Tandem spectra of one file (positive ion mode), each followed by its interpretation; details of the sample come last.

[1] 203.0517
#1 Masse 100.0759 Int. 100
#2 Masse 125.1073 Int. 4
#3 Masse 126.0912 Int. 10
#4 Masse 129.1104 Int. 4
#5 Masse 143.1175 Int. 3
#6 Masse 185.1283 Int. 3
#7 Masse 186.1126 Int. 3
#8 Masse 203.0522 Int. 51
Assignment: Best ion formula, uncertain: C6H12NaO6+. Much of the strong signal is not assigned to this ion. RT = 8.7 min

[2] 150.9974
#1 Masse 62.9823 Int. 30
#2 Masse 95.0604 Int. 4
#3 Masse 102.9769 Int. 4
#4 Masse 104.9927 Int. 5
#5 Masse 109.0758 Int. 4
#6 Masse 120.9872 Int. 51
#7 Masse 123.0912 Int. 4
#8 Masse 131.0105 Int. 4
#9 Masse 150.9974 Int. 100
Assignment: Precursor loses CH2O to 120.9872. RT = 8.8 min

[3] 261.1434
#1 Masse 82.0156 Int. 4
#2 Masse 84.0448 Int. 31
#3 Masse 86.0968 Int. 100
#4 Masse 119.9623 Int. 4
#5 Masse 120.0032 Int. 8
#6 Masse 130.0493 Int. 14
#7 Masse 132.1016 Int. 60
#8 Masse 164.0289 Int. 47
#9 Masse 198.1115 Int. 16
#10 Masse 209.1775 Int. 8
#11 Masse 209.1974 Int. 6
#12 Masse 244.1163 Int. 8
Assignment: [M+H]+ of C11H20N2O5; a weak lead is gamma-Glutamylleucine, CC(C)CC(NC(=O)CCC(N)C(=O)O)C(=O)O or something close to it. (p = 0.56). RT = 8.7 min.
Structure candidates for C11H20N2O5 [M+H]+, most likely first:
gamma-Glutamylleucine, CC(C)CC(NC(=O)CCC(N)C(=O)O)C(=O)O (56%)
gamma-Glu-Ile, CCC(C)C(NC(=O)CCC(N)C(=O)O)C(=O)O (15%)
2-[[(4S)-4-amino-4-carboxybutanoyl]amino]hexanoic acid, CCCCC(NC(=O)CCC(N)C(=O)O)C(=O)O (8%)
not listed (21%)
Peak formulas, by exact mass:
198.1115 C10H16NO3+
132.1016 C6H14NO2+
130.0493 C5H8NO3+
86.0968 C5H12N+
84.0448 C4H6NO+

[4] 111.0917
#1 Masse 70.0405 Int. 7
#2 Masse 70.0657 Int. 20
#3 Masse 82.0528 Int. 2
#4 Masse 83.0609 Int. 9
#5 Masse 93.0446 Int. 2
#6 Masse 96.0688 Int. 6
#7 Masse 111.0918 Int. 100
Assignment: Best ion formula, uncertain: C6H11N2+. (p = 0.80). RT = 8.8 min.
Peak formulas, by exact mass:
111.0918 precursor
83.0609 C4H7N2+
70.0657 C4H8N+

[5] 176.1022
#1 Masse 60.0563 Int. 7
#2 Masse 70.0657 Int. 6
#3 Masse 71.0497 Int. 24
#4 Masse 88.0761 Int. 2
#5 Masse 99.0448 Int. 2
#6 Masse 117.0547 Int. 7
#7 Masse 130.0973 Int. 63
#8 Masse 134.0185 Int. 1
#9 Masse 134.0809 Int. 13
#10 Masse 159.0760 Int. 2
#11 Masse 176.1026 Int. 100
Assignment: Tentatively 5-Guanidino-2-hydroxypentanoic acid, N=C(N)NCCCC(O)C(=O)O (C6H13N3O3, [M+H]+). (p = 0.62). RT = 8.7 min.
Structure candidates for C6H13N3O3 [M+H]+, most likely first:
5-Guanidino-2-hydroxypentanoic acid, N=C(N)NCCCC(O)C(=O)O (62%)
not listed (38%)
Peak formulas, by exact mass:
176.1026 precursor
134.0809 C5H12NO3+
130.0973 C5H12N3O+
117.0547 C5H9O3+
71.0497 C4H7O+
70.0657 C4H8N+

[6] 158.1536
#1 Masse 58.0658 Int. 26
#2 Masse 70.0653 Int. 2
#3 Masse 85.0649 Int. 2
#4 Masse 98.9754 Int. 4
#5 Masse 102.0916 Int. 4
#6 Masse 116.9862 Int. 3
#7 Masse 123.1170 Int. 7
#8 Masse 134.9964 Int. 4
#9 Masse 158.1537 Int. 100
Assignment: Tentatively 2,2,6,6-Tetramethyl-4-piperidinol, CC1(C)CC(O)CC(C)(C)N1 (C9H19NO, [M+H]+). (p = 0.70). RT = 8.8 min.
Structure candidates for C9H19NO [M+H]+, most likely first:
2,2,6,6-Tetramethyl-4-piperidinol, CC1(C)CC(O)CC(C)(C)N1 (70%)
not listed (30%)
Peak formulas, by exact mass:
158.1537 precursor
123.1170 C9H15+
102.0916 C5H12NO+
85.0649 C5H9O+
70.0653 C4H8N+
58.0658 C3H8N+

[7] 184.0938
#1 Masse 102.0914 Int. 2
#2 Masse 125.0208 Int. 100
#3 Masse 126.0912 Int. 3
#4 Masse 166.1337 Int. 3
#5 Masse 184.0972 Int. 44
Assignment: Likely formula C7H15NO3 ([M+Na]+, ion C7H15NNaO3+). (p = 0.73). RT = 8.8 min.
Peak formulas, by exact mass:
125.0208 C4H6NaO3+

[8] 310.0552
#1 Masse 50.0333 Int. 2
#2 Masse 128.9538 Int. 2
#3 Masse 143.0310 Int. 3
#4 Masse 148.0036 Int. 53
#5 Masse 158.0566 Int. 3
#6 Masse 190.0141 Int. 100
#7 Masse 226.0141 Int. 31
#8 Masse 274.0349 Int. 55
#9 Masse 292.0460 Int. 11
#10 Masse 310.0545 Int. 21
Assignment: Likely formula C8H17NO8S ([M+Na]+, ion C8H17NNaO8S+). (p = 0.86). RT = 8.8 min.
Structure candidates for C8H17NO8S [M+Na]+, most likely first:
O=CC(NCCS(=O)(=O)O)C(O)C(O)C(O)CO (in silico) (18%)
not listed (82%)
Peak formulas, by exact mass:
310.0545 precursor
292.0460 C8H15NNaO7S+
190.0141 C4H9NNaO4S+
148.0036 C2H7NNaO3S+

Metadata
Sample origin: Homo sapiens
Mass spectrometer: Q-Exactive HF
Study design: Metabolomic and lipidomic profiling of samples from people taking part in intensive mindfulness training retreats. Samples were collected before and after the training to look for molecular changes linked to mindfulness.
Treatment: before mindfulness training (control)
Time: before training
Project: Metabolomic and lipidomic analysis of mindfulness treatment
